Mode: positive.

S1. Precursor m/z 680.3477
81.0704 [16] (C6H9+); 123.1170 [49] (C9H15+)
131.0489 [5]; 133.0649 [33] (C9H9O+)
141.1273 [5] (C9H17O+); 151.1115 [16] (C10H15O+)
169.1223 [70] (C10H17O2+); 187.1329 [41] (C10H19O3+)
315.1801 [100] (C16H27O6+); 404.1270 [5]
-> C31H54NO15+; most likely C31H50O15 as [M+NH4]+. No structure assigned. This scan alone may not settle the call. It comes off at 4.8 min.

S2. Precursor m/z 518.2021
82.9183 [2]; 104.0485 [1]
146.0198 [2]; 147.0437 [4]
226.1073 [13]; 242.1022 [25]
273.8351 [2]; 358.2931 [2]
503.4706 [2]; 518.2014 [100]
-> Formula candidates: C26H32NO10+ (score 0.67, explains 56%). Under C26H32NO10+: peaks explained: 242.1022 C11H16NO5+, 226.1073 C11H16NO4+, 147.0437 C9H7O2+. It comes off at 2.0 min.

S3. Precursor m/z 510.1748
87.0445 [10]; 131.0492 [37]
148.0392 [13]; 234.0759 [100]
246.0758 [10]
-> Formula candidates: C27H28NO9+ (score 0.58, explains 100%); C20H33NO12P+ (score 0.30, explains 100%). Under C27H28NO9+: fragment formulas: 246.0758 C13H12NO4+, 234.0759 C12H12NO4+, 148.0392 C8H6NO2+, 87.0445 C4H7O2+. It comes off at 4.7 min.

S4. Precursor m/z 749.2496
52.0425 [6]; 69.0436 [6]
82.9207 [8]; 142.9206 [6]
149.0598 [38] (C9H9O2+); 167.0703 [19] (C9H11O3+)
177.0544 [43] (C10H9O3+); 195.0654 [100] (C10H11O4+)
213.0758 [9] (C10H13O5+); 284.9774 [7]
724.7937 [7]; 746.2789 [9]
-> Tentative composition C32H45O20+. It comes off at 2.6 min.
Possible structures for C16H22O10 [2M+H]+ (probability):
Swertiamarin, C=CC1C(OC2OC(CO)C(O)C(O)C2O)OC=C2C(=O)OCCC21O (0.30)
CC1CC(=O)C2(O)C(C=O)=COC(OC3OC(CO)C(O)C(O)C3O)C12 (in silico) (0.08)
not listed (0.62)

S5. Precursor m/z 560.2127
66.0510 [3]; 84.0247 [3]
90.1141 [4]; 147.0442 [6] (C9H7O2+)
208.8649 [4]; 268.1185 [22] (C13H18NO5+)
270.9942 [5]; 284.1124 [11] (C13H18NO6+)
418.4461 [4]; 462.0337 [4]
560.2115 [100] (C28H34NO11+ (precursor))
-> Tentative composition C28H34NO11+. This ion alone may not settle the call. It comes off at 3.6 min.

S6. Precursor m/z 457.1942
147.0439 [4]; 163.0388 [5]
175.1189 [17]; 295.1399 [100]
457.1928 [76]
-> Unassigned. It comes off at 1.9 min.

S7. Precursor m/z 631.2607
70.0658 [11] (C4H8N+); 83.0499 [3] (C5H7O+)
112.0873 [9] (C5H10N3+); 131.0492 [76]
147.0439 [7] (C9H7O2+); 163.0389 [4] (C9H7O3+)
177.0544 [10] (C10H9O3+); 276.0974 [4] (C13H14N3O4+)
277.1083 [9]; 302.1138 [4] (C15H16N3O4+)
355.1613 [9]; 613.2524 [11] (C30H37N4O10+ (H2O lost))
631.2610 [100] (C30H39N4O11+ (precursor))
-> Tentative composition C30H39N4O11+. It comes off at 4.4 min.

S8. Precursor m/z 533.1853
71.0496 [2] (C4H7O+); 82.9307 [2]
159.0409 [3]; 203.0521 [14] (C6H12NaO6+)
206.0451 [5]; 263.0404 [2] (C9H11O9+)
323.1095 [4] (C14H20NaO7+); 343.9705 [2]
353.1208 [25] (C15H22NaO8+); 501.2225 [2]
520.2166 [2]; 533.1829 [100] (C21H34NaO14+ (precursor))
-> Tentative composition C21H34NaO14+. It comes off at 1.9 min.
Possible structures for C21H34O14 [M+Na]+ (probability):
Rehmannioside C, CC1(OC2OC(CO)C(O)C(O)C2O)CC(O)C2C=COC(OC3OC(CO)C(O)C(O)C3O)C21 (0.46)
not listed (0.54)

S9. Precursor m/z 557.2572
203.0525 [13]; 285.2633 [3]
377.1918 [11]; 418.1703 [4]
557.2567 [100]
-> The ion is C25H42NaO12+. This scan alone may not settle the call. It comes off at 3.6 min.

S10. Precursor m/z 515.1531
82.9161 [4]; 148.8525 [2]
244.0016 [3]; 424.0742 [3]
497.1411 [11] (C21H30KO11+ (H2O lost)); 502.6630 [3]
515.1530 [100] (C21H32KO12+ (precursor))
-> Tentative composition C21H32KO12+. This ion alone may not settle the call. It comes off at 3.7 min.

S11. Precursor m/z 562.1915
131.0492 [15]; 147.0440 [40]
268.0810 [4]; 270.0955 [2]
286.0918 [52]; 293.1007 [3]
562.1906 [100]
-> Formula candidates: C27H32NO12+ (score 0.88, explains 85%). Under C27H32NO12+: main product ions: 286.0918 C12H16NO7+, 268.0810 C12H14NO6+, 147.0440 C9H7O2+. It comes off at 4.4 min.

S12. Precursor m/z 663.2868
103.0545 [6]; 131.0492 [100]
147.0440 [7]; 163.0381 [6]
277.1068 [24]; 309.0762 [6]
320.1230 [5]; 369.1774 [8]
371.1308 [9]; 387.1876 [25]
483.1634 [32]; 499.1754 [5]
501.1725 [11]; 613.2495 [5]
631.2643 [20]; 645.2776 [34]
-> Losses from the precursor: H2O to 645.2776, CH4O to 631.2643. Low-mass fragments fit 103.0545 C8H7+. Formula candidates: C31H43N4O12+ (score 0.24, explains 100%). It comes off at 4.4 min.

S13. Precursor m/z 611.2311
85.0289 [4] (C4H5O2+); 317.0653 [100]
449.1780 [12] (C21H30NaO9+); 611.2301 [34] (C27H40NaO14+ (precursor))
-> C27H40NaO14+; most likely C27H40O14 as [M+Na]+. No structure assigned. This scan alone may not settle the call. It comes off at 4.4 min.

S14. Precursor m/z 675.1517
131.0494 [26]; 132.0526 [9]
147.0439 [12] (C9H7O2+); 253.0684 [6] (C10H14NaO6+)
277.1062 [4]; 331.0784 [5] (C15H16NaO7+)
345.0797 [11] (C12H18NaO10+); 353.0630 [100] (C17H14NaO7+)
353.1036 [7] (C20H17O6+); 670.6083 [5]
675.1558 [5] (C29H32NaO17+ (precursor))
-> Tentative composition C29H32NaO17+. It comes off at 4.8 min.
Possible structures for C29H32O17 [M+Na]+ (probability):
Tricin 7-[rhamnosyl-(1->2)-galacturonide], COc1cc(-c2cc(=O)c3c(O)cc(OC4OC(C(=O)O)C(O)C(O)C4OC4OC(C)C(O)C(O)C4O)cc3o2)cc(OC)c1O (0.06)
COc1cc(-c2cc(=O)c3c(O)cc(OC4OC(C(=O)O)C(OC5OC(C)C(O)C(O)C5O)C(O)C4O)cc3o2)cc(OC)c1O (0.04)
not listed (0.90)

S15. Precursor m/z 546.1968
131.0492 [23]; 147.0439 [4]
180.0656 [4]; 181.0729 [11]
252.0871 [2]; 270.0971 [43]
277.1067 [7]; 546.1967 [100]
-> Formula candidates: C27H32NO11+ (score 0.83, explains 79%). Under C27H32NO11+: fragments: 277.1067 C15H17O5+, 270.0971 C12H16NO6+, 252.0871 C12H14NO5+, 180.0656 C9H10NO3+, 147.0439 C9H7O2+. It comes off at 4.4 min.

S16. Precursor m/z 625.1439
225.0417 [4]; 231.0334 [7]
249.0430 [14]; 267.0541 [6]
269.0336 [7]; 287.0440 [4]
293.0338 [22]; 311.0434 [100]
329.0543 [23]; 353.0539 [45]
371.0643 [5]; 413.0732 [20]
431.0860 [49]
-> Formula candidates: C24H33O17S+ (score 0.55, explains 86%). If right, neutral C24H32O17S, [M+H]+. Under C24H33O17S+: fragments: 431.0860 C14H23O13S+, 413.0732 C17H17O12+, 371.0643 C12H19O11S+, 353.0539 C12H17O10S+, 329.0543 C10H17O10S+, 311.0434 C10H15O9S+, 293.0338 C10H13O8S+, 287.0440 C8H15O9S+, 269.0336 C8H13O8S+, 267.0541 C9H15O7S+, 249.0430 C9H13O6S+, 231.0334 C9H11O5S+. It comes off at 2.6 min.

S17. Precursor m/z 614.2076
83.0497 [5] (C5H7O+); 85.0290 [6] (C4H5O2+)
106.0290 [100] (C6H4NO+); 111.0441 [10] (C6H7O2+)
124.0395 [40] (C6H6NO2+); 129.0547 [6] (C6H9O3+)
234.0761 [47] (C12H12NO4+); 252.0867 [33] (C12H14NO5+)
434.1425 [17] (C18H26O12+•); 452.1554 [7] (C21H26NO10+)
-> C27H36NO15+; most likely C27H35NO15 as [M+H]+. No structure assigned. Class: Organooxygen compounds. It comes off at 3.3 min.

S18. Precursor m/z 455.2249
111.0442 [3] (C6H7O2+); 147.0440 [76] (C9H7O2+)
163.0390 [4] (C9H7O3+); 275.0920 [8]
293.1016 [8] (C13H18NaO6+); 455.2251 [100] (C21H36NaO9+ (precursor))
-> C21H36NaO9+; most likely C21H36O9 as [M+Na]+. No structure assigned. This scan alone may not settle the call. It comes off at 3.7 min.
Possible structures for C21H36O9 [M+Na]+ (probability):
CC1C(=O)CC2C1CC(C(C)(C)OC1OC(CO)C(O)C(O)C1O)CCC2(O)CO (0.10)
not listed (0.90)

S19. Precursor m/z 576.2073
147.0437 [13] (C9H7O2+); 259.3271 [4]
284.1130 [37] (C13H18NO6+); 576.2059 [100] (C28H34NO12+ (precursor))
-> Tentative composition C28H34NO12+. This scan alone may not settle the call. It comes off at 2.1 min.

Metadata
Source: Veronicastrum virginicum
Instrument: Orbitrap Fusion
Sample: setting: botanical garden, adult live plants; material: flower
Dataset: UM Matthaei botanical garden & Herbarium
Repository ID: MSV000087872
